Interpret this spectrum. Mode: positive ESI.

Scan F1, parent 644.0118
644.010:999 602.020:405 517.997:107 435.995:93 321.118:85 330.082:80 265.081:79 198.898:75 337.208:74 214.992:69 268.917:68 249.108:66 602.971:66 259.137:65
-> Best ion formula, uncertain: C23H19BrN9O5S2+. (p = 0.54). Eluted at 1.6 min.
Peak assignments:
249.108: C10H13N6O2+
268.917: C4H6BrN4OS2+
602.971: C20H14BrN9O5S2+•
644.010: precursor

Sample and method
Mass spectrometer: maXis
Run type: blank
Method: maXis Q-TOF, C18, positive ESI
Study: 3DAtta texana fungus garden
